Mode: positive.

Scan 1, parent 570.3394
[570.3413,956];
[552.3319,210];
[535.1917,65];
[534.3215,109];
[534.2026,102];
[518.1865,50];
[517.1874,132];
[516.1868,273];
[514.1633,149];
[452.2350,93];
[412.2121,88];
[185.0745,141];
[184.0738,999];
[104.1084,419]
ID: A weak lead: LPC 18:1;O3, C26H52NO10P, [M+H]+. It comes off at 313 s.
Fragment ions: 104.1084 = C5H14NO+ | 184.0738 = C5H15NO4P+ | 412.2121 = C17H35NO8P+ | 534.3215 = C26H49NO8P+ loss of 2 H2O | 552.3319 = C26H51NO9P+ loss of H2O | 570.3413 = precursor

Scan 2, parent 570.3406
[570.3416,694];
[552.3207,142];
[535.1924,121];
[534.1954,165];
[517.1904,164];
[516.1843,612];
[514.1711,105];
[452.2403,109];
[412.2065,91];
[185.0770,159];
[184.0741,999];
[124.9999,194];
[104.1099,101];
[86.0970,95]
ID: Best ion formula, uncertain: C26H53NO10P+. Another ion of the same compound would help confirm this. It comes off at 315 s.

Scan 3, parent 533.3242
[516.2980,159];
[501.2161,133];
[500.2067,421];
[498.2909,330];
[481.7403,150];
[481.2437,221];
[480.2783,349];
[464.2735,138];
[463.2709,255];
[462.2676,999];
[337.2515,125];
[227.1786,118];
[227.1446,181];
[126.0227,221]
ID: [M+NH4]+ of C26H45NO7S; probably Taurocholic acid, CC(CCC(=O)NCCS(=O)(=O)O)C1CCC2C3C(O)CC4CC(O)CCC4(C)C3CC(O)C12C or a near isomer. Likely class: Steroids and steroid derivatives. It comes off at 316 s.
Fragment ions: 126.0227 = C2H8NO3S+ | 227.1446 = C16H19O+ | 337.2515 = C19H33N2O3+ | 480.2783 = C26H42NO5S+ loss of 2 H2O + NH3 | 498.2909 = C26H44NO6S+ loss of H2O + NH3
Structure candidates for C26H45NO7S [M+NH4]+, most likely first: Taurocholic acid, CC(CCC(=O)NCCS(=O)(=O)O)C1CCC2C3C(O)CC4CC(O)CCC4(C)C3CC(O)C12C 0.41 | CC(CCC(=O)NCCS(=O)(=O)O)C1CCC2C3(O)CCC4CC(O)CCC4(C)C3CC(O)C12C 0.09 | CC(CCC(=O)NCCS(=O)(=O)O)C1CCC2C3C(O)CC4CC(O)CCC4(C)C3(O)CCC12C 0.05 | CC1CC(O)CC2CC(O)C3C(CC(O)C4(C)C(C(C)CCC(=O)NCCS(=O)(=O)O)CCC34)C12 0.05 | CC(CCC(=O)NCCS(=O)(=O)O)C1C(O)CC2C3C(O)CC4CC(O)CCC4(C)C3CCC21C 0.04 | other 0.36

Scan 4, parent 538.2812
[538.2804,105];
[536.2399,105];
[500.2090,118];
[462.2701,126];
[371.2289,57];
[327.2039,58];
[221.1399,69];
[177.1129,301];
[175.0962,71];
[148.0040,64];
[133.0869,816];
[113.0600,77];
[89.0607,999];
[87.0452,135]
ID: Tentatively Taurocholic acid, CC(CCC(=O)NCCS(=O)(=O)O)C1CCC2C3C(O)CC4CC(O)CCC4(C)C3CC(O)C12C or a related isomer (C26H45NO7S, [M+Na]+). Likely class: Steroids and steroid derivatives. It comes off at 321 s.
Fragment ions: 87.0452 = C4H7O2+ | 113.0600 = C6H9O2+ | 371.2289 = C20H35O4S+ | 538.2804 = precursor

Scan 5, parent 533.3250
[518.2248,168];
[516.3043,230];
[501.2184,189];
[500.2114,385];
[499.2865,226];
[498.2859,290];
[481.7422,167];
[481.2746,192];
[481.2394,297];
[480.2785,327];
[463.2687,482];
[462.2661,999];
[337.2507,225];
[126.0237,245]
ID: [M+NH4]+ of C26H45NO7S; probably Taurocholic acid, CC(CCC(=O)NCCS(=O)(=O)O)C1CCC2C3C(O)CC4CC(O)CCC4(C)C3CC(O)C12C or a near isomer. Likely class: Steroids and steroid derivatives. It comes off at 321 s.
Fragment ions: 126.0237 = C2H8NO3S+ | 337.2507 = C19H33N2O3+ | 480.2785 = C26H42NO5S+ loss of 2 H2O + NH3 | 481.2746 = C25H41N2O5S+ loss of CH8O2 | 499.2865 = C25H43N2O6S+ loss of CH6O | 516.3043 = C26H46NO7S+ loss of NH3
Structure candidates for C26H45NO7S [M+NH4]+, most likely first: Taurocholic acid, CC(CCC(=O)NCCS(=O)(=O)O)C1CCC2C3C(O)CC4CC(O)CCC4(C)C3CC(O)C12C 0.42 | CC(CCC(=O)NCCS(=O)(=O)O)C1CCC2C3(O)CCC4CC(O)CCC4(C)C3CC(O)C12C 0.09 | CC(CCC(=O)NCCS(=O)(=O)O)C1CCC2C3C(O)CC4CC(O)CCC4(C)C3(O)CCC12C 0.05 | CC1CC(O)CC2CC(O)C3C(CC(O)C4(C)C(C(C)CCC(=O)NCCS(=O)(=O)O)CCC34)C12 0.05 | CC(CCC(=O)NCCS(=O)(=O)O)C1C(O)CC2C3C(O)CC4CC(O)CCC4(C)C3CCC21C 0.04 | other 0.35

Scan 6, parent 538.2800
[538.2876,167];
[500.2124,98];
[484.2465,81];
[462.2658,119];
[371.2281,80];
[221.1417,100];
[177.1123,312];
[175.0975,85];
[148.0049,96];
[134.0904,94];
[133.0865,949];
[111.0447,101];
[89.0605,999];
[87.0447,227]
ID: Tentatively Taurocholic acid, CC(CCC(=O)NCCS(=O)(=O)O)C1CCC2C3C(O)CC4CC(O)CCC4(C)C3CC(O)C12C or a related isomer (C26H45NO7S, [M+Na]+). Likely class: Steroids and steroid derivatives. It comes off at 322 s.
Fragment ions: 87.0447 = C4H7O2+ | 111.0447 = C6H7O2+ | 148.0049 = C2H7NNaO3S+ | 175.0975 = C8H15O4+ | 371.2281 = C20H35O4S+ | 462.2658 = C24H41NNaO4S+ loss of C2H4O3 | 538.2876 = precursor

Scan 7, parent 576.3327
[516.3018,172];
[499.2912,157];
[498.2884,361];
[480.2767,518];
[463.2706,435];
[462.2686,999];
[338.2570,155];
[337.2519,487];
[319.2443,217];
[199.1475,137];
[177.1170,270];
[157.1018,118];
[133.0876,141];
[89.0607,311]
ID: Best ion formula, uncertain: C28H51NO9P+. This scan alone may not settle the call. It comes off at 322 s.

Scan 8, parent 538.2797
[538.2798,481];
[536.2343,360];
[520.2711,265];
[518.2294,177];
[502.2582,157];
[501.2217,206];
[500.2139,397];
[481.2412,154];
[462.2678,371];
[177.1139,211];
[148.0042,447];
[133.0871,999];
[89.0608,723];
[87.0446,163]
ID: Tentatively Taurocholic acid, CC(CCC(=O)NCCS(=O)(=O)O)C1CCC2C3C(O)CC4CC(O)CCC4(C)C3CC(O)C12C or a related isomer (C26H45NO7S, [M+Na]+). Likely class: Steroids and steroid derivatives. It comes off at 324 s.
Fragment ions: 87.0446 = C4H7O2+ | 520.2711 = C26H43NNaO6S+ loss of H2O | 538.2798 = precursor

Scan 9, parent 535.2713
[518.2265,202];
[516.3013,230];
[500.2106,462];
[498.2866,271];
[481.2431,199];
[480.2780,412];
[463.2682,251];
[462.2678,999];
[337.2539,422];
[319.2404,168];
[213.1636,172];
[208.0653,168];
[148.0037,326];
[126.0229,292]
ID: Precursor loses 3 H2O to 481.2431. It comes off at 327 s.

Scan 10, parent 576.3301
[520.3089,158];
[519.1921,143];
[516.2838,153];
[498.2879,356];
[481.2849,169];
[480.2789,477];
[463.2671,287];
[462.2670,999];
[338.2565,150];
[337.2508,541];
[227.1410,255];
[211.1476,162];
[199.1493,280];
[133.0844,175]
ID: The ion is C28H51NO9P+. This scan alone may not settle the call. It comes off at 329 s.

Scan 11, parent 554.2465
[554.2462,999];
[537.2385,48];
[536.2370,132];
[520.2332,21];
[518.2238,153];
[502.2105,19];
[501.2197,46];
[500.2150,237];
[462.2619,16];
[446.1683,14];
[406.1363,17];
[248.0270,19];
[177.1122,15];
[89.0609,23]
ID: Precursor loses H2O to 536.2370. Low-mass fragments fit 89.0609 C4H9O2+. Formula candidates: C27H35F3N3O6+, score 0.11. It comes off at 329 s.

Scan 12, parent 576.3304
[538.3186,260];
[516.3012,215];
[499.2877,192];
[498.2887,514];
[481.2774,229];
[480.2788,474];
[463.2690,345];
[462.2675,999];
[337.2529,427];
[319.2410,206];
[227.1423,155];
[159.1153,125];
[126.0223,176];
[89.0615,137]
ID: Best ion formula, uncertain: C28H51NO9P+. This scan alone may not settle the call. It comes off at 330 s.

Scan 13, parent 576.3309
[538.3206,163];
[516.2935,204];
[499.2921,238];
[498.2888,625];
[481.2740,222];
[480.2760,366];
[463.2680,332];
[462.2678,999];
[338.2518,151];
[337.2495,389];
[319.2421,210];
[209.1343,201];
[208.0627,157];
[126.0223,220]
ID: The ion is C28H51NO9P+. This scan alone may not settle the call. It comes off at 332 s.

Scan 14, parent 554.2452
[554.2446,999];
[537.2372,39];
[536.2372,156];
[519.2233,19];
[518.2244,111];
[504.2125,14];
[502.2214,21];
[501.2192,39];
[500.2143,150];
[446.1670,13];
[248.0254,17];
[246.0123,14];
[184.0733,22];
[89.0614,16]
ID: Precursor loses H2O to 536.2372, 3 H2O to 500.2143. It comes off at 333 s.

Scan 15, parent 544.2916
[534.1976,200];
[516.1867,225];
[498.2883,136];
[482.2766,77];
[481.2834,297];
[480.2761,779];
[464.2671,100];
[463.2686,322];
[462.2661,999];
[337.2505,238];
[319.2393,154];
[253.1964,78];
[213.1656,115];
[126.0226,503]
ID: Best ion formula, uncertain: C27H46NO8S+. It comes off at 336 s.
Fragment ions: 126.0226 = C2H8NO3S+ | 213.1656 = C16H21+ | 253.1964 = C19H25+ | 464.2671 = C25H38NO7+ loss of C2H8OS | 482.2766 = C25H40NO8+ loss of C2H6S
Structure candidates for C27H45NO8S [M+H]+, most likely first: CC(CCC(=O)NCCS(=O)(=O)O)C1CCC2C3C(O)CC4CC(OC=O)CCC4(C)C3CC(O)C12C (in silico) 0.07 | CC(CCC(=O)NCCS(=O)(=O)O)C1CCC2C3C(OC=O)CC4CC(O)CCC4(C)C3CC(O)C12C (in silico) 0.04 | other 0.89

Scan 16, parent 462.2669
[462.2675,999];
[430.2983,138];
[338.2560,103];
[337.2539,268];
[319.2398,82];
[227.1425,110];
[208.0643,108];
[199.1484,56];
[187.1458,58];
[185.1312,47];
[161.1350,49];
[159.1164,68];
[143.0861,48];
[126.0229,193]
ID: Best ion formula, uncertain: C26H40NO4S+. It comes off at 340 s.
Fragment ions: 126.0229 = C2H8NO3S+ | 143.0861 = C11H11+ | 199.1484 = C15H19+ | 208.0643 = C7H14NO4S+ | 337.2539 = C24H33O+ | 430.2983 = C26H40NO4+ loss of S | 462.2675 = precursor

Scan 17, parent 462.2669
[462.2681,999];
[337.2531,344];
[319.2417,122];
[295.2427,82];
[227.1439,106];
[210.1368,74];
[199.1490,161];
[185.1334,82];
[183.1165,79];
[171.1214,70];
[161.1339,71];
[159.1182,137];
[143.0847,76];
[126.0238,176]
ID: Best ion formula, uncertain: C26H40NO4S+. It comes off at 342 s.
Fragment ions: 159.1182 = C12H15+ | 161.1339 = C12H17+ | 171.1214 = C10H19S+ | 185.1334 = C14H17+ | 199.1490 = C15H19+ | 227.1439 = C16H19O+ | 295.2427 = C22H31+ | 337.2531 = C24H33O+ | 462.2681 = precursor

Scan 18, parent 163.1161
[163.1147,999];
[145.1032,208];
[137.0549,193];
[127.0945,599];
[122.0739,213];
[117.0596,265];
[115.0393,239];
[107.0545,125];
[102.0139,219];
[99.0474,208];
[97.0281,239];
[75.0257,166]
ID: Precursor loses 2 H2O to 127.0945, C4H8 to 107.0545. It comes off at 342 s.

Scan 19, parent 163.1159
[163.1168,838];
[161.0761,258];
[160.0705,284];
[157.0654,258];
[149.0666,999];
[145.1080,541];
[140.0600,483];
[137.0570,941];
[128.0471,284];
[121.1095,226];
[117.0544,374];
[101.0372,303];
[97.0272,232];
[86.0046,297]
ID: No confident match or formula. It comes off at 344 s.

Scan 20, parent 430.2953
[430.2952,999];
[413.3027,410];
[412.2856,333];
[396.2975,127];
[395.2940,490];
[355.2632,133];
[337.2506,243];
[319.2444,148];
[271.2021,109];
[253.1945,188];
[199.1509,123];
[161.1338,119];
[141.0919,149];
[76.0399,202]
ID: Best ion formula, uncertain: C26H40NO4+. May be an in-source fragment. It comes off at 345 s.

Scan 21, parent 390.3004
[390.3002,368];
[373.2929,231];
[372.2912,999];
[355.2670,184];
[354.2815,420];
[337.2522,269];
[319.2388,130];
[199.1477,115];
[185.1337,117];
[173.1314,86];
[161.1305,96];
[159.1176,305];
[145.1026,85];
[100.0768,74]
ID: Ion C24H40NO3+, likely [M+H]+ of C24H39NO3; structure open. Likely class: Steroids and steroid derivatives. It comes off at 345 s.
Fragment ions: 100.0768 = C5H10NO+ | 145.1026 = C11H13+ | 159.1176 = C12H15+ | 185.1337 = C14H17+ | 354.2815 = C24H36NO+ loss of 2 H2O | 355.2670 = C24H35O2+ loss of H2O + NH3 | 372.2912 = C24H38NO2+ loss of H2O | 390.3002 = precursor
Structure candidates for C24H39NO3 [M+H]+, most likely first: CC(CCC(N)=O)C1CCC2C3C(=O)CC4CC(O)CCC4(C)C3CCC12C 0.13 | CC(CCC(N)=O)C1CCC2C3CC(=O)C4CC(O)CCC4(C)C3CCC12C (in silico) 0.11 | other 0.76

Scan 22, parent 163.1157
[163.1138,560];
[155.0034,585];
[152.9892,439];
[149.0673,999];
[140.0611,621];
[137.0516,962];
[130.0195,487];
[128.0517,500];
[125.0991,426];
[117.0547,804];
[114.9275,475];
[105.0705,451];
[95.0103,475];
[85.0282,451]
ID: Not annotated. It comes off at 345 s.

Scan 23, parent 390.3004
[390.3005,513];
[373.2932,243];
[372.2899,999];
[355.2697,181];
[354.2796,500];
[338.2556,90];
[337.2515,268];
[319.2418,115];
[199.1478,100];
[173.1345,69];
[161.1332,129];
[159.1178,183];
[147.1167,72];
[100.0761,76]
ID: Ion C24H40NO3+, likely [M+H]+ of C24H39NO3; structure open. Likely class: Steroids and steroid derivatives. It comes off at 346 s.
Fragment ions: 100.0761 = C5H10NO+ | 147.1167 = C11H15+ | 159.1178 = C12H15+ | 161.1332 = C12H17+ | 173.1345 = C13H17+ | 354.2796 = C24H36NO+ loss of 2 H2O | 372.2899 = C24H38NO2+ loss of H2O | 390.3005 = precursor
Structure candidates for C24H39NO3 [M+H]+, most likely first: CC(CCC(N)=O)C1CCC2C3C(=O)CC4CC(O)CCC4(C)C3CCC12C 0.13 | CC(CCC(N)=O)C1CCC2C3CC(=O)C4CC(O)CCC4(C)C3CCC12C (in silico) 0.11 | other 0.76

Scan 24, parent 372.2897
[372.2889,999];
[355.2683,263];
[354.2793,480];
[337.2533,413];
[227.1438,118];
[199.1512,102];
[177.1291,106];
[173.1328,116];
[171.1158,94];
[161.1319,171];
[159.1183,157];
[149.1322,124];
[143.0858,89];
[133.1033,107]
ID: Precursor loses H2O + NH3 to 337.2533. Low-mass fragments fit 173.1328 C13H17+, 159.1183 C12H15+, 143.0858 C11H11+. It comes off at 346 s.

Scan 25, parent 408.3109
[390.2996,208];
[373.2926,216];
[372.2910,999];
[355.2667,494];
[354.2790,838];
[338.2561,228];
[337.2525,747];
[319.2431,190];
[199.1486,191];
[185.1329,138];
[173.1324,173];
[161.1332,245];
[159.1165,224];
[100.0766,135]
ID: Ion C24H42NO4+, likely [M+H]+ of C24H41NO4; structure open. Likely class: Steroids and steroid derivatives. It comes off at 346 s.
Fragment ions: 100.0766 = C5H10NO+ | 161.1332 = C12H17+ | 185.1329 = C14H17+ | 199.1486 = C15H19+ | 319.2431 = C24H31+ loss of H11NO4 | 355.2667 = C24H35O2+ loss of 2 H2O + NH3 | 372.2910 = C24H38NO2+ loss of 2 H2O
Structure candidates for C24H41NO4 [M+H]+, most likely first: CC(CCC(N)=O)C1CCC2C3C(O)CC4CC(O)CCC4(C)C3CC(O)C12C 0.13 | CC(CCC(N)=O)C1CCC2C3C(O)C(O)C4CC(O)CCC4(C)C3CCC12C (in silico) 0.11 | other 0.76

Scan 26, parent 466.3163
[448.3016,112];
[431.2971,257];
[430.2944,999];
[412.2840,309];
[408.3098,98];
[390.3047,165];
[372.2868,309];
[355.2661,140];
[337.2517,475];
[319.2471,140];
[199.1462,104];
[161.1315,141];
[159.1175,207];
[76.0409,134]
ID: The ion is C26H44NO6+. Another ion of the same compound would help confirm this. It comes off at 346 s.

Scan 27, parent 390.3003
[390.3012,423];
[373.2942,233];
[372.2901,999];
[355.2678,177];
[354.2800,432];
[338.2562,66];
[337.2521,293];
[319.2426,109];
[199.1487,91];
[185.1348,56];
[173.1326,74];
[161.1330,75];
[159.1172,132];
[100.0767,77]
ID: Ion C24H40NO3+, likely [M+H]+ of C24H39NO3; structure open. Likely class: Steroids and steroid derivatives. It comes off at 347 s.
Fragment ions: 100.0767 = C5H10NO+ | 159.1172 = C12H15+ | 161.1330 = C12H17+ | 173.1326 = C13H17+ | 199.1487 = C15H19+ | 319.2426 = C24H31+ loss of H9NO3 | 354.2800 = C24H36NO+ loss of 2 H2O | 372.2901 = C24H38NO2+ loss of H2O | 390.3012 = precursor
Structure candidates for C24H39NO3 [M+H]+, most likely first: CC(CCC(N)=O)C1CCC2C3C(=O)CC4CC(O)CCC4(C)C3CCC12C 0.13 | CC(CCC(N)=O)C1CCC2C3CC(=O)C4CC(O)CCC4(C)C3CCC12C (in silico) 0.11 | other 0.76

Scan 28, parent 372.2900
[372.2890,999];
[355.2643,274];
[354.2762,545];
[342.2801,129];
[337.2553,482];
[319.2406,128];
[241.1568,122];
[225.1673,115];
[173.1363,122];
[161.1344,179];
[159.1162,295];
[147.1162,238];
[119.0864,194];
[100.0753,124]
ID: Precursor loses NH3 to 355.2643, CH2O to 342.2801, H2O + NH3 to 337.2553. Low-mass fragments fit 119.0864 C9H11+. It comes off at 347 s.

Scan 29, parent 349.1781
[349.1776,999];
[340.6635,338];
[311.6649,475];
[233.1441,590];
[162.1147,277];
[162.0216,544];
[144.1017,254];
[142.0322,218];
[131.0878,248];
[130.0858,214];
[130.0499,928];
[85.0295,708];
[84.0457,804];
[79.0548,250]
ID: Low-mass fragments fit 130.0499 C5H8NO3+, 85.0295 C4H5O2+, 84.0457 C4H6NO+, 79.0548 C6H7+. Possible markers: 84.0457 (glutamate or glutamine fragment). It comes off at 347 s.

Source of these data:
Source: Mus musculus
MS platform: maXis 4G
Preparation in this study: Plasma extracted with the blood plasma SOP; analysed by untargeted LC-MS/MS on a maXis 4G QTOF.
Group: germ-free mouse
Title: Nobel twin study blood plasma
MassIVE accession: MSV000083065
